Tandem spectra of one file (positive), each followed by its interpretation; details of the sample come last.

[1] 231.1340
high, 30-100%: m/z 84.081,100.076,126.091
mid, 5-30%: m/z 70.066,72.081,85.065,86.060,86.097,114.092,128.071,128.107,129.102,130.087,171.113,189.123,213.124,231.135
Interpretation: [M+H]+ of C10H18N2O4, probably N,N'-Diacetyl-lysine, CC(=O)NCCCCC(NC(C)=O)C(=O)O. Confidence 0.74. RT 0.5 min.
Peak assignments: 70.066 C4H8N+; 72.081 C4H10N+; 84.081 C5H10N+; 85.065 C5H9O+; 86.060 C4H8NO+; 86.097 C5H12N+; 100.076 C5H10NO+; 114.092 C6H12NO+; 126.091 C7H12NO+; 128.071 C6H10NO2+; 128.107 C7H14NO+; 129.102 C6H13N2O+; 130.087 C6H12NO2+; 171.113 C8H15N2O2+ (loss of C2H4O2); 189.123 C8H17N2O3+ (loss of C2H2O); 213.124 C10H17N2O3+ (loss of H2O); 231.135 C10H19N2O4+ precursor
Ranked candidates for C10H18N2O4 [M+H]+: N,N'-Diacetyl-lysine, CC(=O)NCCCCC(NC(C)=O)C(=O)O (74%); none of these (26%)

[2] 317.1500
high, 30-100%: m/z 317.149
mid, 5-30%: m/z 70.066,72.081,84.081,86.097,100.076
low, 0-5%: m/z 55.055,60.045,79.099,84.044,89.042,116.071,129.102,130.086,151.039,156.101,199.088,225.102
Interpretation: Candidate ion formulas, none certain: C17H21N2O4+, score 0.69. Top candidate: [M+H]+ of C17H20N2O4. Assuming C17H21N2O4+: main product ions: 225.102 C14H13N2O+, 199.088 C12H11N2O+, 156.101 C8H14NO2+, 151.039 C8H7O3+, 130.086 C6H12NO2+, 129.102 C6H13N2O+, 116.071 C5H10NO2+, 100.076 C5H10NO+, 86.097 C5H12N+, 84.081 C5H10N+, 84.044 C4H6NO+, 72.081 C4H10N+, 70.066 C4H8N+, 60.045 C2H6NO+, 55.055 C4H7+. RT 0.5 min.

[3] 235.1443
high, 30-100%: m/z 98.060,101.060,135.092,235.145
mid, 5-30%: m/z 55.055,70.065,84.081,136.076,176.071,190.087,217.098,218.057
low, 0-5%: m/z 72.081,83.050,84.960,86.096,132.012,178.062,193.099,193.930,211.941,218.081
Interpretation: Tentative composition C13H19N2O2+. A better scan would help confirm this. Confidence 0.61. RT 0.5 min.
Peak assignments: 55.055 C4H7+; 70.065 C4H8N+; 72.081 C4H10N+; 83.050 C5H7O+; 84.081 C5H10N+; 86.096 C5H12N+; 98.060 C5H8NO+; 101.060 C5H9O2+; 135.092 C8H11N2+; 136.076 C8H10NO+ (loss of C5H9NO); 176.071 C10H10NO2+ (loss of C3H9N); 190.087 C11H12NO2+ (loss of C2H7N); 235.145 C13H19N2O2+ precursor

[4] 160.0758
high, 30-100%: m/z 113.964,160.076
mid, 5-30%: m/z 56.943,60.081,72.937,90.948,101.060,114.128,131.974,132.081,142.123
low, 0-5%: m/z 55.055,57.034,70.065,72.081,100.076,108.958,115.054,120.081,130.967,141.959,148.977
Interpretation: Tentative composition C10H10NO+. Much of the strong signal is not assigned to this ion. RT 0.5 min.

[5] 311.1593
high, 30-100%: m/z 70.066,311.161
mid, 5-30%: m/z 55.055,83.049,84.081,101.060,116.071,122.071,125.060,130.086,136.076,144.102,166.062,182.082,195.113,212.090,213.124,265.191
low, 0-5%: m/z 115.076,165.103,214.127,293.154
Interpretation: Likely formula C15H22N2O5 ([M+H]+, ion C15H23N2O5+). Confidence 0.73. RT 0.5 min.
Peak assignments: 55.055 C4H7+; 70.066 C4H8N+; 83.049 C5H7O+; 84.081 C5H10N+; 101.060 C5H9O2+; 115.076 C6H11O2+; 116.071 C5H10NO2+; 125.060 C7H9O2+; 130.086 C6H12NO2+; 136.076 C8H10NO+; 144.102 C7H14NO2+; 165.103 C9H13N2O+; 166.062 C9H10O3+•; 182.082 C9H12NO3+; 195.113 C10H15N2O2+; 213.124 C10H17N2O3+ (loss of C5H6O2); 311.161 C15H23N2O5+ precursor
Ranked candidates for C15H22N2O5 [M+H]+: NCCCCC(NC(Cc1ccc(O)cc1)C(=O)O)C(=O)O (11%); none of these (89%)

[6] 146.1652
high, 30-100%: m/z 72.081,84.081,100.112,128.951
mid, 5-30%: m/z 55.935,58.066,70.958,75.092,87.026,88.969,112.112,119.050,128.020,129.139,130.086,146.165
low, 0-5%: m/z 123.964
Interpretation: [M+H]+ of C7H19N3; best candidate, uncertain: spermidine, NCCCCNCCCN. Confidence 0.63. RT 0.5 min.
Peak assignments: 58.066 C3H8N+ (loss of C4H12N2); 72.081 C4H10N+ (loss of C3H10N2); 75.092 C3H11N2+ (loss of C4H9N); 100.112 C6H14N+ (loss of CH6N2); 129.139 C7H17N2+ (loss of NH3); 146.165 C7H20N3+ precursor
Ranked candidates for C7H19N3 [M+H]+: spermidine, NCCCCNCCCN (63%); none of these (37%)

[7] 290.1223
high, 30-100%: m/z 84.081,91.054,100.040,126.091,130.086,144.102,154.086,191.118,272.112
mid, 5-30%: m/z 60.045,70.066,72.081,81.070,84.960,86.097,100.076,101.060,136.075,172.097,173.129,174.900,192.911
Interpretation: Likely formula C12H19NO7 ([M+H]+, ion C12H20NO7+). A better scan would help confirm this. Confidence 0.79. RT 0.5 min.
Peak assignments: 60.045 C2H6NO+; 70.066 C4H8N+; 72.081 C4H10N+; 81.070 C6H9+; 84.081 C5H10N+; 86.097 C5H12N+; 91.054 C7H7+; 100.040 C4H6NO2+; 100.076 C5H10NO+; 101.060 C5H9O2+; 126.091 C7H12NO+; 130.086 C6H12NO2+; 136.075 C8H10NO+; 144.102 C7H14NO2+; 154.086 C8H12NO2+; 172.097 C8H14NO3+; 272.112 C12H18NO6+ (loss of H2O)

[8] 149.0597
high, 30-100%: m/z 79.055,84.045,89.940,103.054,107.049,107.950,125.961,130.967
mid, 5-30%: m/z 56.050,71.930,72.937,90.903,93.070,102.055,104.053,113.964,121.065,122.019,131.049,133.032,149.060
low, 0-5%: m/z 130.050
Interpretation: Likely formula C9H8O2 ([M+H]+, ion C9H9O2+). RT 0.5 min.

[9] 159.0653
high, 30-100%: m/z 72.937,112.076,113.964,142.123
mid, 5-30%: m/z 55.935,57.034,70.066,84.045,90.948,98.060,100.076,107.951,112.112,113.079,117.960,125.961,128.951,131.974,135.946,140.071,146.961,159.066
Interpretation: Tentative composition C7H11O4+. A better scan would help confirm this. Much of the strong signal is not assigned to this ion. RT 0.5 min.

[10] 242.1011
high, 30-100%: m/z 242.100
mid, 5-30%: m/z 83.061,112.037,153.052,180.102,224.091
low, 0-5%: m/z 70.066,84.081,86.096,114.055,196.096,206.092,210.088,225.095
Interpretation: [M+Na]+ of C9H17NO5; best candidate, uncertain: pantothenic acid, CC(C)(CO)C(O)C(=O)NCCC(=O)O. Confidence 0.57. RT 0.5 min.
Peak assignments: 70.066 C4H8N+; 84.081 C5H10N+; 86.096 C5H12N+; 112.037 C3H7NNaO2+; 114.055 C5H8NO2+; 153.052 C6H10NaO3+ (loss of C3H7NO2); 224.091 C9H15NNaO4+ (loss of H2O); 242.100 C9H17NNaO5+ precursor
Ranked candidates for C9H17NO5 [M+Na]+: pantothenic acid, CC(C)(CO)C(O)C(=O)NCCC(=O)O (57%); 2-[(2,4-dihydroxy-3,3-dimethylbutanoyl)amino]propanoic acid, CC(NC(=O)C(O)C(C)(C)CO)C(=O)O (5%); none of these (38%)

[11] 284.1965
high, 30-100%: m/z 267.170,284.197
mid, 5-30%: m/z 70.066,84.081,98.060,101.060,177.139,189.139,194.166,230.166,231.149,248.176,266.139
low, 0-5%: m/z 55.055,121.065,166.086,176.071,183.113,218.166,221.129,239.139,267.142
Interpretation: Tentative composition C14H26N3O3+. A better scan would help confirm this. Confidence 0.74. RT 0.5 min.
Peak assignments: 55.055 C4H7+; 70.066 C4H8N+; 84.081 C5H10N+; 98.060 C5H8NO+; 101.060 C5H9O2+; 121.065 C8H9O+; 166.086 C9H12NO2+; 177.139 C11H17N2+; 183.113 C9H15N2O2+; 189.139 C12H17N2+ (loss of C2H9NO3); 194.166 C11H20N3+ (loss of C3H6O3); 218.166 C13H20N3+ (loss of CH6O3); 221.129 C12H17N2O2+ (loss of C2H9NO); 230.166 C14H20N3+ (loss of 3 H2O); 231.149 C14H19N2O+ (loss of 2 H2O + NH3); 239.139 C12H19N2O3+ (loss of C2H7N); 248.176 C14H22N3O+ (loss of 2 H2O); 267.170 C14H23N2O3+ (loss of NH3); 284.197 C14H26N3O3+ precursor

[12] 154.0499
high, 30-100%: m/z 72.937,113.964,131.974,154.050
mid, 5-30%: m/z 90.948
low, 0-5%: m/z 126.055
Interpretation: Reads as inorganic or metal-containing ion. Confidence 0.80. RT 0.5 min.

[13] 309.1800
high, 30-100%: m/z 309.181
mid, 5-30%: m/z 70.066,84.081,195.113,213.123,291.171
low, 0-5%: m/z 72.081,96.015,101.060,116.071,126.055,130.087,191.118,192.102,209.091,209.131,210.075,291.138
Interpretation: Tentative composition C16H25N2O4+. A better scan would help confirm this. Confidence 0.88. RT 0.6 min.
Peak assignments: 70.066 C4H8N+; 72.081 C4H10N+; 84.081 C5H10N+; 101.060 C5H9O2+; 116.071 C5H10NO2+; 126.055 C6H8NO2+; 130.087 C6H12NO2+; 191.118 C11H15N2O+; 192.102 C11H14NO2+; 195.113 C10H15N2O2+; 209.091 C10H13N2O3+; 210.075 C10H12NO4+ (loss of C6H13N); 213.123 C10H17N2O3+ (loss of C6H8O); 291.171 C16H23N2O3+ (loss of H2O); 309.181 C16H25N2O4+ precursor

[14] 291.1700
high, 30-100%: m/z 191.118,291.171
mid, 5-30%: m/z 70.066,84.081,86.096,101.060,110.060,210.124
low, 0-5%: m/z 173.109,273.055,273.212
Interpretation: Tentative composition C16H23N2O3+. This ion alone may not settle the call. Confidence 0.70. RT 0.6 min.
Peak assignments: 70.066 C4H8N+; 84.081 C5H10N+; 86.096 C5H12N+; 101.060 C5H9O2+; 110.060 C6H8NO+; 191.118 C11H15N2O+; 210.124 C12H18O3+•; 291.171 C16H23N2O3+ precursor

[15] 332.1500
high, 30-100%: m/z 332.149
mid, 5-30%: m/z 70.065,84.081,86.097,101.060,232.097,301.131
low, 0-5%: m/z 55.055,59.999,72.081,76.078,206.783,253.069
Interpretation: Tentative composition C18H22NO5+. This ion alone may not settle the call. Confidence 0.61. RT 0.6 min.
Peak assignments: 55.055 C4H7+; 101.060 C5H9O2+; 232.097 C13H14NO3+; 301.131 C17H19NO4+•; 332.149 C18H22NO5+ precursor

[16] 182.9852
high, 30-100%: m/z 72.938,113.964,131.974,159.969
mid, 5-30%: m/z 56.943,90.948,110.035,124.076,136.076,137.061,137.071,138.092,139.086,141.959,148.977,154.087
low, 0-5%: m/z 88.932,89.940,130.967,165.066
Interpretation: Reads as iron adduct ion (FeC5H7N2O2+). Confidence 0.94. RT 0.6 min.

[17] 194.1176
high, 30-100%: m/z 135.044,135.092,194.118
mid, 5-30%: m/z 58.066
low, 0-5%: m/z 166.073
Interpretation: Likely formula C11H16NO2 ([M]+, ion C11H16NO2+). Confidence 0.75. RT 0.6 min.
Peak assignments: 58.066 C3H8N+; 135.044 C8H7O2+ (loss of C3H9N); 194.118 C11H16NO2+ precursor
Ranked candidates for C11H16NO2 [M]+: (4-carboxyphenyl)methyl-trimethylazanium, C[N+](C)(C)Cc1ccc(C(=O)O)cc1 (42%); (3-carboxyphenyl)methyl-trimethylazanium, C[N+](C)(C)Cc1cccc(C(=O)O)c1 (4%); none of these (54%)

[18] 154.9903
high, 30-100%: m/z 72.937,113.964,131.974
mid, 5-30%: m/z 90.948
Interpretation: Reads as inorganic or metal-containing ion. Confidence 0.80. RT 0.6 min.

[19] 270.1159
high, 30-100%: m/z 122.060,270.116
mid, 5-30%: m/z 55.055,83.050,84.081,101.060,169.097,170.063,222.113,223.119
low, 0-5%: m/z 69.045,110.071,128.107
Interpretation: Candidate ion formulas, none certain: C13H20NO3S+, score 0.62. Top candidate: [M+H]+ of C13H19NO3S. Assuming C13H20NO3S+: fragments: 222.113 C12H16NO3+, 170.063 C8H12NOS+, 128.107 C7H14NO+, 122.060 C7H8NO+, 101.060 C5H9O2+, 84.081 C5H10N+, 83.050 C5H7O+, 55.055 C4H7+. Losses from the precursor: CH4S to 222.113. RT 0.6 min.

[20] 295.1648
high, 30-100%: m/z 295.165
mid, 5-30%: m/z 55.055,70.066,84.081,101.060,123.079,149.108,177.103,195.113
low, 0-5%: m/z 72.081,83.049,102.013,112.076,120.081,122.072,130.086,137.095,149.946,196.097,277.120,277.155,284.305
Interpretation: Tentative composition C15H23N2O4+. A better scan would help confirm this. Confidence 0.76. RT 0.6 min.
Peak assignments: 55.055 C4H7+; 70.066 C4H8N+; 72.081 C4H10N+; 83.049 C5H7O+; 84.081 C5H10N+; 101.060 C5H9O2+; 112.076 C6H10NO+; 120.081 C8H10N+; 122.072 C8H10O+•; 130.086 C6H12NO2+; 149.108 C9H13N2+; 177.103 C10H13N2O+; 195.113 C10H15N2O2+; 196.097 C10H14NO3+ (loss of C5H9NO); 277.155 C15H21N2O3+ (loss of H2O); 295.165 C15H23N2O4+ precursor

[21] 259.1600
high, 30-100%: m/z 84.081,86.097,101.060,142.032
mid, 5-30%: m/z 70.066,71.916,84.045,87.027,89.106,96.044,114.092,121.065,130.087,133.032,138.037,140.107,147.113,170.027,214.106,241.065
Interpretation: Fragments with one fitting formula: 114.092 C6H12NO+, 86.097 C5H12N+, 84.081 C5H10N+, 84.045 C4H6NO+, 70.066 C4H8N+. Possible markers: 86.097 (leucine or isoleucine immonium), 84.081 (lysine or pipecolate immonium), 70.066 (proline immonium). RT 0.6 min.

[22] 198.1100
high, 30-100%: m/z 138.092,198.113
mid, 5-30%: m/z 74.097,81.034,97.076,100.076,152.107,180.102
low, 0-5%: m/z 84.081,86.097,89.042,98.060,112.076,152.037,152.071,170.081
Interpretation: Likely formula C10H15NO3 ([M+H]+, ion C10H16NO3+). Confidence 0.78. RT 0.6 min.
Peak assignments: 74.097 C4H12N+; 81.034 C5H5O+; 84.081 C5H10N+; 86.097 C5H12N+; 98.060 C5H8NO+; 100.076 C5H10NO+ (loss of C5H6O2); 112.076 C6H10NO+ (loss of C4H6O2); 138.092 C8H12NO+ (loss of C2H4O2); 152.071 C8H10NO2+ (loss of C2H6O); 152.107 C9H14NO+ (loss of CH2O2); 170.081 C8H12NO3+ (loss of C2H4); 180.102 C10H14NO2+ (loss of H2O); 198.113 C10H16NO3+ precursor

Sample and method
Organism or sample type: Rattus norvegicus
MS platform: Q Exactive
Preparation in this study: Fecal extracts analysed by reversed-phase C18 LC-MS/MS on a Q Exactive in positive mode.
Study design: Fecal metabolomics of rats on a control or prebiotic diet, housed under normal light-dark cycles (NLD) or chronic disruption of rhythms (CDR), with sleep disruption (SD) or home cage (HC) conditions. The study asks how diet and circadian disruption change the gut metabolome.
Sample: treatment: control diet; material: feces
Study: ONR Primary - Rat - fecal
Keywords: ONR, Stool, metabolomics, sleep, GNPS
Accession: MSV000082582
